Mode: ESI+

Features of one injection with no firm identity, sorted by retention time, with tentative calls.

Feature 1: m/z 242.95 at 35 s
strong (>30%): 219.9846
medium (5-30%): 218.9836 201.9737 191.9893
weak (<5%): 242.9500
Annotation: Reads as inorganic or metal-containing ion.

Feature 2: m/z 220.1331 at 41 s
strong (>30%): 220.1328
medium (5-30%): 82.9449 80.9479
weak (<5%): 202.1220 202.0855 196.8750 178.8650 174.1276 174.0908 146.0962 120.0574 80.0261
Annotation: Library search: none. No confident formula. Small ions: 174.1276 C12H16N+, 146.0962 C10H12N+.

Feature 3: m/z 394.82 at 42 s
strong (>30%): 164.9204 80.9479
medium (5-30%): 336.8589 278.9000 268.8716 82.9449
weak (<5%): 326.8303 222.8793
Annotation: Reads as inorganic or metal-containing ion.

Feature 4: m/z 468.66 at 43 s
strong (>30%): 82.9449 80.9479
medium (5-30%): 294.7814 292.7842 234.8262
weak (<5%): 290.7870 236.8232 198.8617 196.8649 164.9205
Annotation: Reads as inorganic or metal-containing ion.

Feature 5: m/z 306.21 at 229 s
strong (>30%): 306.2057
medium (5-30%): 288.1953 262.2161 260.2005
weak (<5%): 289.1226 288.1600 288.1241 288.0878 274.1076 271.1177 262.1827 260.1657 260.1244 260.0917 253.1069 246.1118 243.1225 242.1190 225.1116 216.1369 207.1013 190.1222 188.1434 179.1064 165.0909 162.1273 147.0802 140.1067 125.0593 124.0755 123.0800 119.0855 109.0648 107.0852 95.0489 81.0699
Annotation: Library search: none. No confident formula. Small ions: 95.0489 C6H7O+, 81.0699 C6H9+.

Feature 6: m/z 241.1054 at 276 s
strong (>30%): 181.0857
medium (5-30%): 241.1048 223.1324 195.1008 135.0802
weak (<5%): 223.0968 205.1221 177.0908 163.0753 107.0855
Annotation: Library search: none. No confident formula. Small ions: 135.0802 C9H11O+.

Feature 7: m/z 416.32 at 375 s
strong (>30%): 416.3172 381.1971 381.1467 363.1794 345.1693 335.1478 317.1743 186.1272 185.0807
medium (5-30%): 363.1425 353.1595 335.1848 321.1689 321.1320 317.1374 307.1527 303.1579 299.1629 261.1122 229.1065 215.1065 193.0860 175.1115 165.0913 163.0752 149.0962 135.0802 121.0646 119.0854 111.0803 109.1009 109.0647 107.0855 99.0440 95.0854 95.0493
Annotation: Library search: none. No confident formula. Small ions: 165.0913 C10H13O2+, 149.0962 C10H13O+, 135.0802 C9H11O+, 121.0646 C8H9O+, 119.0854 C9H11+, 111.0803 C7H11O+, 109.1009 C8H13+, 109.0647 C7H9O+, 107.0855 C8H11+, 99.0440 C5H7O2+, 95.0854 C7H11+, 95.0493 C6H7O+.

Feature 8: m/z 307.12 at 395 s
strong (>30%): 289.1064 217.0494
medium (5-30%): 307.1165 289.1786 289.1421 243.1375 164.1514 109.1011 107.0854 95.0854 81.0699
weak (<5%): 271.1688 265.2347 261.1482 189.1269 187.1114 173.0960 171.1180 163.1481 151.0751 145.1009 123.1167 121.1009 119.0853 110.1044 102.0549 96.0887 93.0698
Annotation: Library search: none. No confident formula. Small ions: 109.1011 C8H13+, 107.0854 C8H11+, 95.0854 C7H11+, 81.0699 C6H9+.

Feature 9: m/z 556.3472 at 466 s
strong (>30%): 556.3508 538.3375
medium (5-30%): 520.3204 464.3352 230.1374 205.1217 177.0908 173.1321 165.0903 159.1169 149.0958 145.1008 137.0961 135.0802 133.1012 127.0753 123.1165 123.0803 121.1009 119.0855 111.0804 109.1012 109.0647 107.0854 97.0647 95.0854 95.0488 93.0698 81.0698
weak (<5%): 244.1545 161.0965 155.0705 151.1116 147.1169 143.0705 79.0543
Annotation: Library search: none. No confident formula. Small ions: 173.1321 C13H17+, 159.1169 C12H15+, 155.0705 C8H11O3+, 151.1116 C10H15O+, 149.0958 C10H13O+, 147.1169 C11H15+, 143.0705 C7H11O3+, 137.0961 C9H13O+, 135.0802 C9H11O+, 127.0753 C7H11O2+, 123.1165 C9H15+, 123.0803 C8H11O+, 121.1009 C9H13+, 119.0855 C9H11+, 111.0804 C7H11O+, 109.1012 C8H13+, 109.0647 C7H9O+, 107.0854 C8H11+, 97.0647 C6H9O+, 95.0854 C7H11+, 95.0488 C6H7O+, 93.0698 C7H9+, 81.0698 C6H9+, 79.0543 C6H7+.

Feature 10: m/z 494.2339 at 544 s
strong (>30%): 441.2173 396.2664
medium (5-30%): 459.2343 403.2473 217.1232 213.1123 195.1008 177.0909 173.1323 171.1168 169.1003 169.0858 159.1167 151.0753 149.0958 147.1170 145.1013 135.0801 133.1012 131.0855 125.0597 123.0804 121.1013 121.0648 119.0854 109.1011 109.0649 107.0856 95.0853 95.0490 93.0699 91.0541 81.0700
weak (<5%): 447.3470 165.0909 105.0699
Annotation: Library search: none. No confident formula. Small ions: 173.1323 C13H17+, 171.1168 C13H15+, 159.1167 C12H15+, 149.0958 C10H13O+, 147.1170 C11H15+, 135.0801 C9H11O+, 131.0855 C10H11+, 125.0597 C7H9O2+, 123.0804 C8H11O+, 121.1013 C9H13+, 121.0648 C8H9O+, 119.0854 C9H11+, 109.1011 C8H13+, 109.0649 C7H9O+, 107.0856 C8H11+, 95.0853 C7H11+, 95.0490 C6H7O+, 93.0699 C7H9+, 91.0541 C7H7+, 81.0700 C6H9+.

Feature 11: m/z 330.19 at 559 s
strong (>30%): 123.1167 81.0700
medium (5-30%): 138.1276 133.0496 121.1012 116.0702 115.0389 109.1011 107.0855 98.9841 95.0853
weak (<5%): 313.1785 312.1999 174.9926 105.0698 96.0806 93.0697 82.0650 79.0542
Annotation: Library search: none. No confident formula. Small ions: 138.1276 C9H16N+, 133.0496 C5H9O4+, 123.1167 C9H15+, 121.1012 C9H13+, 116.0702 C5H10NO2+, 115.0389 C5H7O3+, 109.1011 C8H13+, 107.0855 C8H11+, 95.0853 C7H11+, 81.0700 C6H9+.

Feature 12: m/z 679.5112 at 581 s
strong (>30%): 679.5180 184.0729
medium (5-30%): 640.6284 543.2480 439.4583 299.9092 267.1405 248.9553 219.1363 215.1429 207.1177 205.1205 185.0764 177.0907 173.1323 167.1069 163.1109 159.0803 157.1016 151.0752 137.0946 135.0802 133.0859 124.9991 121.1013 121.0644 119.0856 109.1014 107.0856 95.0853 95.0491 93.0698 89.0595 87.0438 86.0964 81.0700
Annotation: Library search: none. No confident formula. Small ions: 173.1323 C13H17+, 167.1069 C10H15O2+, 157.1016 C12H13+, 135.0802 C9H11O+, 121.1013 C9H13+, 121.0644 C8H9O+, 119.0856 C9H11+, 109.1014 C8H13+, 107.0856 C8H11+, 95.0853 C7H11+, 95.0491 C6H7O+, 93.0698 C7H9+, 89.0595 C4H9O2+, 87.0438 C4H7O2+, 86.0964 C5H12N+, 81.0700 C6H9+. Possible markers: 89.0595 (polyethylene glycol unit).

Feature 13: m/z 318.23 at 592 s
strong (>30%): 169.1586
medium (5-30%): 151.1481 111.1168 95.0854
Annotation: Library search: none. No confident formula. Small ions: 169.1586 C11H21O+, 151.1481 C11H19+, 111.1168 C8H15+, 95.0854 C7H11+.

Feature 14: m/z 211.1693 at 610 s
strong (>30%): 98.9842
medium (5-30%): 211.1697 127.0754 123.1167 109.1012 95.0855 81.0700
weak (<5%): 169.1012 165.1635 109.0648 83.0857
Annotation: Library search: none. No confident formula. Small ions: 127.0754 C7H11O2+, 123.1167 C9H15+, 109.1012 C8H13+, 95.0855 C7H11+, 81.0700 C6H9+.

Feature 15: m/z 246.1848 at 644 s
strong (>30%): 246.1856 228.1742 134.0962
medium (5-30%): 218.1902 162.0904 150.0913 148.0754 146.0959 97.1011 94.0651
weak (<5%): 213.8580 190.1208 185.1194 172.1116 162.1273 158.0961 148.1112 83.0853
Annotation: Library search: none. No confident formula. Small ions: 172.1116 C12H14N+, 162.1273 C11H16N+, 158.0961 C11H12N+, 150.0913 C9H12NO+, 146.0959 C10H12N+, 134.0962 C9H12N+, 97.1011 C7H13+, 94.0651 C6H8N+, 83.0853 C6H11+.
